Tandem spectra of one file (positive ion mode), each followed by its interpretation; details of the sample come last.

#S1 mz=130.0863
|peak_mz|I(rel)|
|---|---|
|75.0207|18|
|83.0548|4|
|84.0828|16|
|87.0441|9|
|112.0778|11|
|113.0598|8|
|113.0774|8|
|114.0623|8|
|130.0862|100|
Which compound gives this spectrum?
Composition C6H12NO2+; not identified further. tR 355 s.

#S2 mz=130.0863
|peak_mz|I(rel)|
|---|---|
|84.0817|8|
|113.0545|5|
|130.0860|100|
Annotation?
Composition C6H12NO2+; not identified further. This scan alone may not settle the call. Confidence 0.96. tR 361 s.
Fragment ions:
84.0817 C5H10N+ (CH2O2 lost)
130.0860 C6H12NO2+ (precursor)
Chance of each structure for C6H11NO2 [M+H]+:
2-(aminomethyl)pent-3-enoic acid, CC=CC(CN)C(=O)O: 7%
2-amino-3-methylpent-3-enoic acid, CC=C(C)C(N)C(=O)O: 4%
4-aminohex-4-enoic acid, CC=C(N)CCC(=O)O: 4%
CC1(C(N)C(=O)O)CC1: 3%
other: 82%

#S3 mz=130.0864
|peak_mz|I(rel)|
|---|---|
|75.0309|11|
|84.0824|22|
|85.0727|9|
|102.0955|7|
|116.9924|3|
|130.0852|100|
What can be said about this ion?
Likely formula C6H11NO2 ([M+H]+, ion C6H12NO2+). Confidence 0.81. tR 356 s.
Fragment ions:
84.0824 C5H10N+ (CH2O2 lost)
130.0852 C6H12NO2+ (precursor)

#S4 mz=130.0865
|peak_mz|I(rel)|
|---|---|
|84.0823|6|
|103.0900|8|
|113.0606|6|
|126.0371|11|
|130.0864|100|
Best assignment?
Composition C6H12NO2+; not identified further. tR 333 s.

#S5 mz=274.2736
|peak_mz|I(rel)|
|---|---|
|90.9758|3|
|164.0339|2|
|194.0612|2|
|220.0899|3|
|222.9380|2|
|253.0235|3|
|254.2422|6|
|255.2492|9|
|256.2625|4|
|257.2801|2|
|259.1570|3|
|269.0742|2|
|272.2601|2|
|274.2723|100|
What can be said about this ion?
Ion formula probably C16H36NO2+. This scan alone may not settle the call. tR 355 s.

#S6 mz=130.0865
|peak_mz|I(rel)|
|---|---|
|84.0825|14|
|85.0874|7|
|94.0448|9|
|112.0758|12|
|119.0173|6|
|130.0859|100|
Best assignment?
Likely formula C6H11NO2 ([M+H]+, ion C6H12NO2+). tR 358 s.

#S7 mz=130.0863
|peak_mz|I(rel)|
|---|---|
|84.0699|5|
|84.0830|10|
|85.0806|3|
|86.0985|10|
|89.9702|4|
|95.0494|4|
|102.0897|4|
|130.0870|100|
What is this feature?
Composition C6H12NO2+; not identified further. tR 356 s.

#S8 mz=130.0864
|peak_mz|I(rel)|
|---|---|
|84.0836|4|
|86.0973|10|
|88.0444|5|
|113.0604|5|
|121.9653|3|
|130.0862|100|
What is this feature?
Likely formula C6H11NO2 ([M+H]+, ion C6H12NO2+). Confidence 0.75. tR 359 s.
Fragment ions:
86.0973 C5H12N+ (CO2 lost)
113.0604 C6H9O2+ (NH3 lost)
130.0862 C6H12NO2+ (precursor)

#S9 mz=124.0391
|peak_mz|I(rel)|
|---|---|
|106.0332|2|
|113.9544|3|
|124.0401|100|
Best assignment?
Composition C6H6NO2+; not identified further. This scan alone may not settle the call. tR 349 s.

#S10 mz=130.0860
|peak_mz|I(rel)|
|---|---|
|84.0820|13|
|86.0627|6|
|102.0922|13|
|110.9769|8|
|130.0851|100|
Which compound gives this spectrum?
Likely formula C6H11NO2 ([M+H]+, ion C6H12NO2+). Confidence 0.84. tR 342 s.
Fragment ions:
84.0820 C5H10N+ (CH2O2 lost)
102.0922 C5H12NO+ (CO lost)
130.0851 C6H12NO2+ (precursor)

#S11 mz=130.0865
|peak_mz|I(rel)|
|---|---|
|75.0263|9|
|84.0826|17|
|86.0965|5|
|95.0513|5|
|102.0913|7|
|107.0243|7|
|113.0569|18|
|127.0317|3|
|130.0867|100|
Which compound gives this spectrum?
Composition C6H12NO2+; not identified further. tR 363 s.

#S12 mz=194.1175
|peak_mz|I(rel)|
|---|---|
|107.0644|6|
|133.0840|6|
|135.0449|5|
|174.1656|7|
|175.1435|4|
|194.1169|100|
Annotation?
Ion formula probably C11H16NO2+. tR 361 s.

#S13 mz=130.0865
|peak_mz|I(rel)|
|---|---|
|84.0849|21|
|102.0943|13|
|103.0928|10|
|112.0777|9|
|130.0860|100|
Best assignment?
Composition C6H12NO2+; not identified further. tR 331 s.

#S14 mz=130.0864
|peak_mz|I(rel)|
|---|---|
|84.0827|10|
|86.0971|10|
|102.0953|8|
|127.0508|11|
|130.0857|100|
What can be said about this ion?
Likely formula C6H11NO2 ([M+H]+, ion C6H12NO2+). tR 354 s.

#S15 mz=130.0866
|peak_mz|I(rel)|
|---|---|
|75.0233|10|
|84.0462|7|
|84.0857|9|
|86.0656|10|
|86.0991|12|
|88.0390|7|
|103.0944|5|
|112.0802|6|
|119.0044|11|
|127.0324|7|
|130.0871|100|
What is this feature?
Likely formula C6H11NO2 ([M+H]+, ion C6H12NO2+). tR 337 s.

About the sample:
MS platform: maXis
Study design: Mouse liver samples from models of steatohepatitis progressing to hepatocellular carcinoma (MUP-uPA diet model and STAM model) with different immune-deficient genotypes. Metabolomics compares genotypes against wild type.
This injection: run type: blank
Data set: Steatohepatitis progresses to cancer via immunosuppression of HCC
